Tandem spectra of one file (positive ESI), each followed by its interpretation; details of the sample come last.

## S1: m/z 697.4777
81.071: 5 (C6H9+), 95.086: 7 (C7H11+), 133.102: 4 (C10H13+), 137.135: 5, 155.007: 4, 245.226: 11 (C18H29+), 248.236: 8, 262.255: 11, 263.238: 18 (C18H31O+), 264.240: 4, 337.274: 17 (C21H37O3+), 502.463: 5, 561.491: 5 (C36H65O4+), 599.504: 100 (C39H67O4+ (loss of H3PO4)), 600.431: 5, 600.508: 47, 601.512: 11, 695.435: 4
-> A weak lead: PA 36:4, C39H69O8P, [M+H]+. Elutes at 9.7 min.

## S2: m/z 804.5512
86.097: 6 (C5H12N+), 146.982: 95 (C2H5NaO4P+), 164.993: 6 (C2H7NaO5P+), 184.074: 8, 208.000: 27, 465.233: 5, 575.507: 5, 599.505: 33, 600.503: 14 (C38H66NO4+), 601.515: 9, 621.485: 76, 622.488: 36, 623.490: 11, 717.447: 9 (C39H67NaO8P+ (loss of C5H13N)), 745.477: 69 (C41H71NaO8P+ (loss of C3H9N)), 746.481: 35, 747.487: 7, 804.551: 100 (C44H80NNaO8P+ (precursor))
-> A weak lead: PC 36:4, C44H80NO8P, [M+Na]+. Elutes at 10.0 min.

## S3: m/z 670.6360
252.267: 9, 264.271: 50 (C18H34N+), 265.256: 24, 270.281: 11 (C17H36NO+), 282.280: 100 (C18H36NO+), 283.285: 26, 300.292: 45 (C18H38NO2+), 301.290: 11 (C22H37+), 318.301: 12 (C18H40NO3+), 370.373: 14, 573.490: 9, 616.609: 8 (C41H78NO2+ (loss of 3 H2O)), 634.617: 26 (C41H80NO3+ (loss of 2 H2O)), 635.614: 13, 652.624: 97 (C41H82NO4+ (loss of H2O)), 653.627: 43, 654.628: 11, 670.634: 11 (C41H84NO5+ (precursor))
-> C41H84NO5+; most likely C41H83NO5 as [M+H]+. No structure assigned. A better scan would help confirm this. Elutes at 10.3 min.

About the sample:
Source given for the study: food metagenome
MS platform: maXis
Preparation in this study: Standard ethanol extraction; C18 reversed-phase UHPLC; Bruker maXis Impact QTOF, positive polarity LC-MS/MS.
Material: taro root
Extract: ethanol
Method: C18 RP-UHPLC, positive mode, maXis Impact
Study: GFOP - Food - Plate20 fruit/veg
Repository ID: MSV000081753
